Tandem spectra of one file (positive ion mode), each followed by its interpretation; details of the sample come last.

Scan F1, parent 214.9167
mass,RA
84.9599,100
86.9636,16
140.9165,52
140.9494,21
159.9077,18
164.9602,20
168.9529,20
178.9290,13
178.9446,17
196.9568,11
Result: Likely inorganic or metal-containing ion. Eluted at 1270 s.

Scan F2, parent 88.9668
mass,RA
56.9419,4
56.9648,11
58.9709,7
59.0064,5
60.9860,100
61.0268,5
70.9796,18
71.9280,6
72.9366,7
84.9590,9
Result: Likely inorganic or metal-containing ion. Eluted at 1265 s.

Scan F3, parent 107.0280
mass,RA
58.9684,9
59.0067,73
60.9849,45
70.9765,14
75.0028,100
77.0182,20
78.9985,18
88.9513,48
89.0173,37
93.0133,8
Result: Neutral losses: H2O to 89.0173, CH2O to 77.0182, CH4O to 75.0028. Eluted at 1269 s.

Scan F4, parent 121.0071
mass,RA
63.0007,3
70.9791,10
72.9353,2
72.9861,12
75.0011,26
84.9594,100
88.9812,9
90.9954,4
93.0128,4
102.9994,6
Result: Likely inorganic or metal-containing ion. Eluted at 1275 s.

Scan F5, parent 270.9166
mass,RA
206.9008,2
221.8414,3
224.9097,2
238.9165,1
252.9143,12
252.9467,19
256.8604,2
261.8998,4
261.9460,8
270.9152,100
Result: Likely inorganic or metal-containing ion. Eluted at 1276 s.

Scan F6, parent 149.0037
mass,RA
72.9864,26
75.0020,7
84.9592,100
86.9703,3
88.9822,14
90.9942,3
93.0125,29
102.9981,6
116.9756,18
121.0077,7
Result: Likely inorganic or metal-containing ion. Eluted at 1270 s.

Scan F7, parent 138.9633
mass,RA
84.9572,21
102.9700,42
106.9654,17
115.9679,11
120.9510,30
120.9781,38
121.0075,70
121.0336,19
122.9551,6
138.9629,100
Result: Likely inorganic or metal-containing ion. Eluted at 1270 s.

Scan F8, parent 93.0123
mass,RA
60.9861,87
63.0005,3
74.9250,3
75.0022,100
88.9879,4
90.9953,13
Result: Neutral losses: H2O to 75.0022, CH4O to 60.9861. Eluted at 1277 s.

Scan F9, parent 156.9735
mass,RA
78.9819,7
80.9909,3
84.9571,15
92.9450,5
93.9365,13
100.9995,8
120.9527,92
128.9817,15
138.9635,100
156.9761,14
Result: Likely inorganic or metal-containing ion. Eluted at 1279 s.

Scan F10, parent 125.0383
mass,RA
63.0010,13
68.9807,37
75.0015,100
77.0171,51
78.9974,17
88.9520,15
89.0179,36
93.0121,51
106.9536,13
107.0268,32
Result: Likely aluminium adduct ion: AlC2H10O4+. Eluted at 1277 s.

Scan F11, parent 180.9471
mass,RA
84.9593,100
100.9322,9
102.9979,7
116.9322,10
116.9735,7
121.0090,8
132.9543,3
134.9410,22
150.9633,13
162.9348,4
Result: Likely inorganic or metal-containing ion. Eluted at 1273 s.

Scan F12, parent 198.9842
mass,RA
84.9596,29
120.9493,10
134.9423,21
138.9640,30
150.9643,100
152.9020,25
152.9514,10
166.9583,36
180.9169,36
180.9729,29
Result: Likely inorganic or metal-containing ion. Eluted at 1275 s.

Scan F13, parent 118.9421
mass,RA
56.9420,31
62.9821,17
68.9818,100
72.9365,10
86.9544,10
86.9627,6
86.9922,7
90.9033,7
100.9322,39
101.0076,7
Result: Likely inorganic or metal-containing ion. Eluted at 1276 s.

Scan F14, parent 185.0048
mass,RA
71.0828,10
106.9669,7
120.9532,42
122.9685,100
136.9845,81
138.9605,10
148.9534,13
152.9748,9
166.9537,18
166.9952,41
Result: Likely inorganic or metal-containing ion. Eluted at 1277 s.

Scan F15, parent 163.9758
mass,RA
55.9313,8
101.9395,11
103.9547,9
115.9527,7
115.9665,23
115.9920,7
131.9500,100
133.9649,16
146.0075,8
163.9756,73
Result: Likely inorganic or metal-containing ion. Eluted at 1278 s.

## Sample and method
Source: Mus musculus
MS platform: 6545 Q-TOF LC/MS
Preparation in this study: BALF extracted with chloroform-methanol-water (1:3:1); Agilent 6545 Q-TOF, Poroshell 120 SB-C18 reversed-phase column, positive ESI mode, MS1 threshold 1E4, MS2 1E3.
Treatment: ARDS, engineered EVs (IL10)
Latitude and longitude as deposited: 40.00 N, 83.02 W
Material: bronchoalveolar lavage fluid
Health: ARDS
Extract: chloroform-methanol-water (1:3:1)
Data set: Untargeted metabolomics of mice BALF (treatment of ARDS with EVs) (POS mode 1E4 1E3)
